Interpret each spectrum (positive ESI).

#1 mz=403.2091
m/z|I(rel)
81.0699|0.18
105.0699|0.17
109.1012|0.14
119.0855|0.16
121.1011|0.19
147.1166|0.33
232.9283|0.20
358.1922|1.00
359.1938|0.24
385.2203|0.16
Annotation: C21H32NaO6+; most likely C21H32O6 as [M+Na]+. No structure assigned. This scan alone may not settle the call. Eluted at 5.1 min.
Assigned peaks: 81.0699 C6H9+ | 105.0699 C8H9+ | 109.1012 C8H13+ | 119.0855 C9H11+ | 121.1011 C9H13+ | 147.1166 C11H15+

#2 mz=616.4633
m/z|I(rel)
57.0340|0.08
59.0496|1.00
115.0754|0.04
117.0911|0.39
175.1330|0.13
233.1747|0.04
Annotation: [M+NH4]+ of C30H62O11, probably PPG (10), CC(O)COC(C)COC(C)COC(C)COC(C)COC(C)COC(C)COC(C)COC(C)COC(C)CO. Likely class: Organooxygen compounds. Eluted at 5.1 min.
Assigned peaks: 57.0340 C3H5O+ | 59.0496 C3H7O+ | 115.0754 C6H11O2+ | 117.0911 C6H13O2+ | 175.1330 C9H19O3+ | 233.1747 C12H25O4+
Candidates for C30H62O11 [M+NH4]+, with the chance of each: PPG (10), CC(O)COC(C)COC(C)COC(C)COC(C)COC(C)COC(C)COC(C)COC(C)COC(C)CO (0.81) | CC(O)COC(C)COC(C)COC(C)COC(C)COCC(C)OCC(C)OCC(C)OCC(C)OCC(C)O (0.06) | none of these (0.13)

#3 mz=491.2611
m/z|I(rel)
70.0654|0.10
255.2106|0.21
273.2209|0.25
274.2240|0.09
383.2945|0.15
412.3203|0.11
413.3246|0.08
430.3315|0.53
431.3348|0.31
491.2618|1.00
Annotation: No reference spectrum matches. Formula: undetermined. Fragments with one fitting formula: 70.0654 C4H8N+. Eluted at 5.2 min.

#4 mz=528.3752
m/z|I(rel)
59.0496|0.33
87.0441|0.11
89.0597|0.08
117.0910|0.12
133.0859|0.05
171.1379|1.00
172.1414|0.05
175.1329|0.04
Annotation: Tentatively CCCCCCCC(=O)OCCOCCOCCOCCOCCOCCOCCOCCOC (C25H50O10, [M+NH4]+). Eluted at 5.2 min.
Assigned peaks: 59.0496 C3H7O+ | 87.0441 C4H7O2+ | 89.0597 C4H9O2+ | 117.0910 C6H13O2+ | 171.1379 C10H19O2+ | 175.1329 C9H19O3+
Candidates for C25H50O10 [M+NH4]+, with the chance of each: CCCCCCCC(=O)OCCOCCOCCOCCOCCOCCOCCOCCOC (0.53) | none of these (0.47)

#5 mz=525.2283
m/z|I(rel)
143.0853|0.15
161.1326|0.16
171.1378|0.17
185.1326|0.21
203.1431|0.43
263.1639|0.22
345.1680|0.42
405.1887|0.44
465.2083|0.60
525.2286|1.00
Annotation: C24H38NaO11+; most likely C24H38O11 as [M+Na]+. No structure assigned. Eluted at 5.2 min.
Assigned peaks: 143.0853 C11H11+ | 161.1326 C12H17+ | 171.1378 C10H19O2+ | 185.1326 C14H17+ | 203.1431 C14H19O+ | 263.1639 C16H23O3+ | 345.1680 C18H26NaO5+ | 465.2083 C22H34NaO9+ (C2H4O2 lost) | 525.2286 C24H38NaO11+ precursor

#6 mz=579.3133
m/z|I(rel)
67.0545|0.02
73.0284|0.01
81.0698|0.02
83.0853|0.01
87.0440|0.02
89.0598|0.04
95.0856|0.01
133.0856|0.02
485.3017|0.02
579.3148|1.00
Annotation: Ion formula probably C26H52KO11+. This ion alone may not settle the call. Eluted at 5.2 min.
Assigned peaks: 67.0545 C5H7+ | 73.0284 C3H5O2+ | 81.0698 C6H9+ | 83.0853 C6H11+ | 87.0440 C4H7O2+ | 89.0598 C4H9O2+ | 95.0856 C7H11+ | 579.3148 C26H52KO11+ precursor

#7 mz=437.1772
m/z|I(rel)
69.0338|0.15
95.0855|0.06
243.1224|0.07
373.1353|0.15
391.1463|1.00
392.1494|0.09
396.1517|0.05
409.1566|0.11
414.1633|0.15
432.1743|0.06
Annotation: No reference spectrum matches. Formula: undetermined. Fragments with one fitting formula: 95.0855 C7H11+, 69.0338 C4H5O+. Eluted at 5.2 min.

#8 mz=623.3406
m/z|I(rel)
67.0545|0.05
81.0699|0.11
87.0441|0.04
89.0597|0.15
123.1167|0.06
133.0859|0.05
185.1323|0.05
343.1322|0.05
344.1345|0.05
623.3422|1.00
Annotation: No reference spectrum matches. Formula: undetermined. Fragments with one fitting formula: 123.1167 C9H15+, 89.0597 C4H9O2+, 87.0441 C4H7O2+, 81.0699 C6H9+, 67.0545 C5H7+. Eluted at 5.2 min.

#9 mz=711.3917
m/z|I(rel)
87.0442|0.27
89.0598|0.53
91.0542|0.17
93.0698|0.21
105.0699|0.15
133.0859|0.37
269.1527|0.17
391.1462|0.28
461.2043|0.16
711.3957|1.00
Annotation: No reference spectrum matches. Formula: undetermined. Fragments with one fitting formula: 105.0699 C8H9+, 93.0698 C7H9+, 91.0542 C7H7+, 89.0598 C4H9O2+, 87.0442 C4H7O2+. Eluted at 5.3 min.

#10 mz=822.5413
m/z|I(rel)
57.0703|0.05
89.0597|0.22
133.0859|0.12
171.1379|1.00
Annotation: [M+NH4]+ of C38H76O17, probably CCCCCCCC(=O)OCCOCCOCCOCCOCCOCCOCCOCCOCCOCCOCCOCCOCCOCCOCCO. Likely class: Fatty Acyls. Eluted at 5.3 min.
Assigned peaks: 57.0703 C4H9+ (*CCCC) | 89.0597 C4H9O2+ (*CCOCCO) | 171.1379 C10H19O2+ (*CCOC(=O)CCCCCCC)
Candidates for C38H76O17 [M+NH4]+, with the chance of each: CCCCCCCC(=O)OCCOCCOCCOCCOCCOCCOCCOCCOCCOCCOCCOCCOCCOCCOCCO (0.73) | CCCCC(CC)C(=O)OCCOCCOCCOCCOCCOCCOCCOCCOCCOCCOCCOCCOCCOCCOCCO (0.04) | none of these (0.23)

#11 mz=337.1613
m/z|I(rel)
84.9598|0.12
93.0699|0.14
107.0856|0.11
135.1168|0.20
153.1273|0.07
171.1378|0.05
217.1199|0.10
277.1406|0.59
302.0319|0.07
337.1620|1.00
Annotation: C16H26NaO6+; most likely C16H26O6 as [M+Na]+. No structure assigned. Eluted at 5.3 min.
Assigned peaks: 93.0699 C7H9+ | 107.0856 C8H11+ | 135.1168 C10H15+ | 153.1273 C10H17O+ | 171.1378 C10H19O2+ | 217.1199 C12H18NaO2+ | 277.1406 C14H22NaO4+ (C2H4O2 lost) | 337.1620 C16H26NaO6+ precursor
Candidates for C16H26O6 [M+Na]+, with the chance of each: CC(=O)OCC(C)C1CC(OC(C)=O)C(C)C1COC(C)=O (0.24) | CC(=O)OCC1(C)CCCC(OC(C)=O)C1(C)COC(C)=O (0.11) | CC(=O)OC1CC(C)(C(C)C)CC(OC(C)=O)C1OC(C)=O (0.08) | CC(=O)OCC(OC(C)=O)C(C)(C)C(C=C(C)C)OC(C)=O (0.08) | none of these (0.49)

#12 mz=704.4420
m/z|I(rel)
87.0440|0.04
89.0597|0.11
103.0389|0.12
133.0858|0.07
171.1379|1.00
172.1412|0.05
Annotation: Tentatively CCCCCCCC(=O)OCCOCCOCCOCCOCCOCCOCCOCCOCCOCCOCCOCC(=O)O (C32H62O15, [M+NH4]+). Eluted at 5.3 min.
Assigned peaks: 87.0440 C4H7O2+ | 89.0597 C4H9O2+ | 103.0389 C4H7O3+ | 171.1379 C10H19O2+
Candidates for C32H62O15 [M+NH4]+, with the chance of each: CCCCCCCC(=O)OCCOCCOCCOCCOCCOCCOCCOCCOCCOCCOCCOCC(=O)O (0.54) | CCCCCCCC(=O)OCCOC(=O)COCCOCCOCCOCCOCCOCCOCCOCCOCCOCCO (in silico) (0.03) | none of these (0.43)

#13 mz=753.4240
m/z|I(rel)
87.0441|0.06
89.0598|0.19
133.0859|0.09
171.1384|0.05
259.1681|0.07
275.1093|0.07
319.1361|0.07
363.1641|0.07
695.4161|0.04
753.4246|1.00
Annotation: C34H66NaO16+; most likely C34H66O16 as [M+Na]+. No structure assigned. Eluted at 5.3 min.
Assigned peaks: 87.0441 C4H7O2+ | 89.0598 C4H9O2+ | 171.1384 C10H19O2+ | 275.1093 C10H20NaO7+ | 319.1361 C12H24NaO8+ | 695.4161 C32H64NaO14+ (C2H2O2 lost) | 753.4246 C34H66NaO16+ precursor
Candidates for C34H66O16 [M+Na]+, with the chance of each: CCCCCCCC(=O)OCCOCCOCCOCCOCCOCCOCCOCCOCCOCCOCCOCCOCC(=O)O (0.41) | CCCCC(CC)C(=O)OCCOCCOCCOCCOCCOCCOCCOCCOCCOCCOCCOCCOCC(=O)O (0.09) | none of these (0.50)

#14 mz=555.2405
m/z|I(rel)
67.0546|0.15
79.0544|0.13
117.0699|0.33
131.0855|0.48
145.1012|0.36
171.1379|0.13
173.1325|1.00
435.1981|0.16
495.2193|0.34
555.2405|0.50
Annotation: C25H40NaO12+; most likely C25H40O12 as [M+Na]+. No structure assigned. This ion alone may not settle the call. Eluted at 5.3 min.
Assigned peaks: 67.0546 C5H7+ | 79.0544 C6H7+ | 117.0699 C9H9+ | 131.0855 C10H11+ | 145.1012 C11H13+ | 171.1379 C10H19O2+ | 173.1325 C13H17+ | 435.1981 C21H32NaO8+ | 495.2193 C23H36NaO10+ (C2H4O2 lost) | 555.2405 C25H40NaO12+ precursor

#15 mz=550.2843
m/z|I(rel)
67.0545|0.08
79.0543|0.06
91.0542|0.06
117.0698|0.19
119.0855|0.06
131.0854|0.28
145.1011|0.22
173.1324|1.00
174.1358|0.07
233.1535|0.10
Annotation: C25H44NO12+; most likely C25H40O12 as [M+NH4]+. No structure assigned. Eluted at 5.4 min.
Assigned peaks: 67.0545 C5H7+ | 79.0543 C6H7+ | 91.0542 C7H7+ | 117.0698 C9H9+ | 119.0855 C9H11+ | 131.0854 C10H11+ | 145.1011 C11H13+ | 173.1324 C13H17+ | 233.1535 C15H21O2+

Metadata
Source: Homo sapiens
Acquired on: Q Exactive
Study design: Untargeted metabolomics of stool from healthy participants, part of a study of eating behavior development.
Method: C18 RP-UHPLC, Q Exactive, positive mode
Extract: ethanol-water (9:1)
Material: stool
Clinical group: healthy
Title: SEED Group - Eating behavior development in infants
